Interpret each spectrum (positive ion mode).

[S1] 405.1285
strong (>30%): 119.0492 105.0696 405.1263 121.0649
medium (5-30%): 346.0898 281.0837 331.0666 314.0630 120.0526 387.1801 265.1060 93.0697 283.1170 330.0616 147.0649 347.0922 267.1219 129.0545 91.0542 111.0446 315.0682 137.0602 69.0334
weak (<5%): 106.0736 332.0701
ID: Precursor loses C3H9NO2 to 314.0630. Low-mass fragments fit 111.0446 C6H7O2+, 105.0696 C8H9+, 93.0697 C7H9+, 91.0542 C7H7+. No confident formula. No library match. It comes off at 9.2 min.

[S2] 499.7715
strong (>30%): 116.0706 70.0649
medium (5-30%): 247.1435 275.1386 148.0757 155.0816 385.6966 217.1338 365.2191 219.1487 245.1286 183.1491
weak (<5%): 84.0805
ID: Low-mass fragments fit 116.0706 C5H10NO2+, 70.0649 C4H8N+. Possible markers: 70.0649 (proline immonium). No confident formula. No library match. It comes off at 7.1 min.

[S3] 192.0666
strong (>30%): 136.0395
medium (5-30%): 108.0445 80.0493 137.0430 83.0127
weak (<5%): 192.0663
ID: Likely formula C10H9NO3 ([M+H]+, ion C10H10NO3+). (p = 0.87). It comes off at 5.5 min.
Annotated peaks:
80.0493: C5H6N+
83.0127: C4H3O2+
108.0445: C6H6NO+ (C4H4O2 lost)
136.0395: C7H6NO2+ (C3H4O lost)
192.0663: C10H10NO3+ (precursor)

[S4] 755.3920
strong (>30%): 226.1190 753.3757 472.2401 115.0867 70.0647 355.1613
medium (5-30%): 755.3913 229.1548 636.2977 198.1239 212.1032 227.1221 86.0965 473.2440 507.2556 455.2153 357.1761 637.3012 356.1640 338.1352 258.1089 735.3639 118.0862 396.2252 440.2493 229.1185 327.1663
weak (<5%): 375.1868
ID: Likely formula C33H54N8O12 ([M+H]+, ion C33H55N8O12+). This scan alone may not settle the call. (p = 0.88). It comes off at 5.1 min.
Annotated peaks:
70.0647: C4H8N+
86.0965: C5H12N+
115.0867: C5H11N2O+
118.0862: C5H12NO2+
198.1239: C9H16N3O2+
212.1032: C9H14N3O3+
226.1190: C10H16N3O3+
229.1548: C11H21N2O3+
755.3913: C33H55N8O12+ (precursor)

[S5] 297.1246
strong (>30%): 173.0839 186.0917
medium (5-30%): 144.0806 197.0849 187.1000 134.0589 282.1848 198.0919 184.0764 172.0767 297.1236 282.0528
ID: Tentative formulas, best first: C17H17N2O3+ (79% of fragment height). Top candidate: [M+H]+ of C17H16N2O3. Assuming C17H17N2O3+: main product ions: 198.0919 C13H12NO+, 186.0917 C12H12NO+, 184.0764 C12H10NO+, 172.0767 C11H10NO+, 144.0806 C10H10N+. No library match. It comes off at 9.1 min.

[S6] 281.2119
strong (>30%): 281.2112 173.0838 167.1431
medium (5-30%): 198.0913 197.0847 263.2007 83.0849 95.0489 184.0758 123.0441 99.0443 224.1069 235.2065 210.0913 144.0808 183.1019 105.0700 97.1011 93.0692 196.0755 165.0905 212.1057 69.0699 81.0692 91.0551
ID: Precursor loses H2O to 263.2007, CH2O2 to 235.2065. Low-mass fragments fit 105.0700 C8H9+, 97.1011 C7H13+, 91.0551 C7H7+, 83.0849 C6H11+, 69.0699 C5H9+. No confident formula. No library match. It comes off at 10.5 min.

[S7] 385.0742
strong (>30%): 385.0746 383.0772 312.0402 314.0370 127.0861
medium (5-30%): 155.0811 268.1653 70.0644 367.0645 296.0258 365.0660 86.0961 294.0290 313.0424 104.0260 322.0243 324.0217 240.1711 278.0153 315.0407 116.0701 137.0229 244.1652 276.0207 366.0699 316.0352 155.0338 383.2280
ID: Precursor loses H2O to 367.0645, HF to 365.0660. Low-mass fragments fit 116.0701 C5H10NO2+, 86.0961 C5H12N+, 70.0644 C4H8N+. Possible markers: 86.0961 (leucine or isoleucine immonium), 70.0644 (proline immonium). No confident formula. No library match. It comes off at 1.3 min.

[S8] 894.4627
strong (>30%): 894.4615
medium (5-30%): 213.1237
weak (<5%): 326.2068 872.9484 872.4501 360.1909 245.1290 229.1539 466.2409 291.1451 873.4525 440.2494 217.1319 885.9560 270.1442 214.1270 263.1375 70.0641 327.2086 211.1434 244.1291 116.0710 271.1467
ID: Low-mass fragments fit 116.0710 C5H10NO2+, 70.0641 C4H8N+. Possible markers: 70.0641 (proline immonium). No confident formula. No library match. It comes off at 5.6 min.

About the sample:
Organism or sample type: Burkholderia thailandensis
Instrument: impact II
Preparation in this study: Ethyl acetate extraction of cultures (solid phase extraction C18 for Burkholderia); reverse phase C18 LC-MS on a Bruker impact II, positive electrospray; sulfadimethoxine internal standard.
Run details: material: bacterial culture extract
